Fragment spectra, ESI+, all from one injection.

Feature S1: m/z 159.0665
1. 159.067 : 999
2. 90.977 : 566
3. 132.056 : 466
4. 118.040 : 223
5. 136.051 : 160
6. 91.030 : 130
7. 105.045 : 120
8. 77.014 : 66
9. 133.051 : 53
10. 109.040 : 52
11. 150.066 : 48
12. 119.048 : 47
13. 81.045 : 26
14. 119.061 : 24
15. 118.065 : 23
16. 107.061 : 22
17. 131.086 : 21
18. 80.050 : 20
Ion formula C8H7N4+; adduct and structure open. Retention 757 s.

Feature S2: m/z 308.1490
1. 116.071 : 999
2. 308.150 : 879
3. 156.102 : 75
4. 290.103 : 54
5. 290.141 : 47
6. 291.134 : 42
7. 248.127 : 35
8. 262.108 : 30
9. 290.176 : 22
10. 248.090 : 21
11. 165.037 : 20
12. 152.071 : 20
C16H22NO5+; most likely C16H21NO5 as [M+H]+. No structure assigned. Likely class: Carboxylic acids and derivatives. Retention 211 s.

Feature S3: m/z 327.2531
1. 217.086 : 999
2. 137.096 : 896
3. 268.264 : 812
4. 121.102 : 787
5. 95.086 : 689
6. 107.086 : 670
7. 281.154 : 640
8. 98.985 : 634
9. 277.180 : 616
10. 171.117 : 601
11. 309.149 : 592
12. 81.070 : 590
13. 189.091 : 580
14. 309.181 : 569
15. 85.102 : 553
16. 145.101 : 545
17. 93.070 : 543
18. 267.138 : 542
Ion formula probably C19H35O4+. Retention 579 s.

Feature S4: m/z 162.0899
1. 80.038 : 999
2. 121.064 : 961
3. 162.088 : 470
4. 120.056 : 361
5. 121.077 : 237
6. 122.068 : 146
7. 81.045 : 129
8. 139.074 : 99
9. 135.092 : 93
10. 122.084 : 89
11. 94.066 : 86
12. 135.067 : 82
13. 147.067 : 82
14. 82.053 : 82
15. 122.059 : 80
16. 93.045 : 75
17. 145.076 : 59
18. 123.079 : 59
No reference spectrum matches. No confident formula. Small ions: 121.077 C7H9N2+, 120.056 C6H6N3+, 94.066 C6H8N+. Retention 758 s.

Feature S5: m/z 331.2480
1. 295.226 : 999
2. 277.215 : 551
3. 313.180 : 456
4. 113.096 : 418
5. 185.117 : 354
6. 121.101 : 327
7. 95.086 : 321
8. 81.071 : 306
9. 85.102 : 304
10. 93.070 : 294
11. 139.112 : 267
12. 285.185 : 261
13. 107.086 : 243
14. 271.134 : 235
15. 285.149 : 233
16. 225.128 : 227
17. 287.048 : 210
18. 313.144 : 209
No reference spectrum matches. No confident formula. Small ions: 121.101 C9H13+, 113.096 C7H13O+, 95.086 C7H11+. Retention 494 s.

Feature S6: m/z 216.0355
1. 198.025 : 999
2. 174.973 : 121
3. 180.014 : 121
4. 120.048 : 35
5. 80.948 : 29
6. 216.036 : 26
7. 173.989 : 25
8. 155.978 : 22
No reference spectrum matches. No confident formula. Neutral losses: H2O to 198.025, 2 H2O to 180.014. Retention 35 s.

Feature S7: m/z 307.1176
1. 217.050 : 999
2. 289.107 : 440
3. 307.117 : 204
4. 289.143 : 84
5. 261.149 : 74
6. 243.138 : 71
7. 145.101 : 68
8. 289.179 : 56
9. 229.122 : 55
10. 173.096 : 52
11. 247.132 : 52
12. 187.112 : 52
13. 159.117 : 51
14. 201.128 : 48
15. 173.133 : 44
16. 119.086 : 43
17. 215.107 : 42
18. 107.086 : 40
Ion formula probably C16H19O6+. The call may need more than this one scan. Retention 400 s.

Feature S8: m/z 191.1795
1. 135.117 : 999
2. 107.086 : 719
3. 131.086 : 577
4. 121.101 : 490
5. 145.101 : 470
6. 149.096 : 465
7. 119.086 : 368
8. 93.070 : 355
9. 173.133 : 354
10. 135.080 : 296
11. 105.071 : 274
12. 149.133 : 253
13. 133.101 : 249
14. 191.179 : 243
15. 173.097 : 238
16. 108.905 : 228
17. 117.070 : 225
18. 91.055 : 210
Ion formula C14H23+; adduct and structure open. This scan alone may not settle the call. Retention 580 s.

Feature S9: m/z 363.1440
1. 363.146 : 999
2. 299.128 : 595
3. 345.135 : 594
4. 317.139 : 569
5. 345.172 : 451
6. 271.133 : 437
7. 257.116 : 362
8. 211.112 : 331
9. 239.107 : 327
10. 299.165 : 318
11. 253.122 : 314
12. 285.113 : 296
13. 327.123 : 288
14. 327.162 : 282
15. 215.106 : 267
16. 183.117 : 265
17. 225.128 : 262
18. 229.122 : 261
C19H23O7+; most likely C19H22O7 as [M+H]+. No structure assigned. Retention 313 s.

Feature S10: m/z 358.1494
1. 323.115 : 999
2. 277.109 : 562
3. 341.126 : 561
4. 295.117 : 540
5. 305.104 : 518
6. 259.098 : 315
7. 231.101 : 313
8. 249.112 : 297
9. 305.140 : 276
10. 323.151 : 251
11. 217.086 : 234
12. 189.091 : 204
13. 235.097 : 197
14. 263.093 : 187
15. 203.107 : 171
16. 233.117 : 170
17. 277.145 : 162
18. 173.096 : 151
C16H24NO8+; most likely C16H20O8 as [M+NH4]+. No structure assigned. Retention 222 s.

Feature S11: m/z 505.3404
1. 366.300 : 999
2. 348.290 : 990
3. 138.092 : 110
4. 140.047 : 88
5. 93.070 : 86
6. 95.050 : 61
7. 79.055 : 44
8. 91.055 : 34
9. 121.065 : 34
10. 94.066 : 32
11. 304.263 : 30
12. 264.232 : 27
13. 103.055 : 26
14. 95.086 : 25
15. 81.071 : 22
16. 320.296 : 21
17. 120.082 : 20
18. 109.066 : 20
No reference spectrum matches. No confident formula. Small ions: 138.092 C8H12NO+, 95.050 C6H7O+, 93.070 C7H9+. Retention 552 s.

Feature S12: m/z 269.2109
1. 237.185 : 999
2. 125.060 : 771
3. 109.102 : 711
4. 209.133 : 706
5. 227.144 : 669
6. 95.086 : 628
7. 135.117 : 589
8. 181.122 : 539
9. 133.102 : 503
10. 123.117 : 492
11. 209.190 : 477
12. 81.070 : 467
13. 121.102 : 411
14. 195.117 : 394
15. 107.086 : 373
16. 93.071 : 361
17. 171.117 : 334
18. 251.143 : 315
C16H29O3+; most likely C16H28O3 as [M+H]+. No structure assigned. This scan alone may not settle the call. Retention 634 s.

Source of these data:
Source given for the study: environmental samples
Mass spectrometer: Q Exactive
Preparation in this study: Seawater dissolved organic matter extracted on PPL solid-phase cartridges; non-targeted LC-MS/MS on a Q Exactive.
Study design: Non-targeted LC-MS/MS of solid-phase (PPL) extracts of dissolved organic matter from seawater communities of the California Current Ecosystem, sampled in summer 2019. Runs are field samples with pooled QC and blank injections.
Extract: PPL solid-phase extraction
Material: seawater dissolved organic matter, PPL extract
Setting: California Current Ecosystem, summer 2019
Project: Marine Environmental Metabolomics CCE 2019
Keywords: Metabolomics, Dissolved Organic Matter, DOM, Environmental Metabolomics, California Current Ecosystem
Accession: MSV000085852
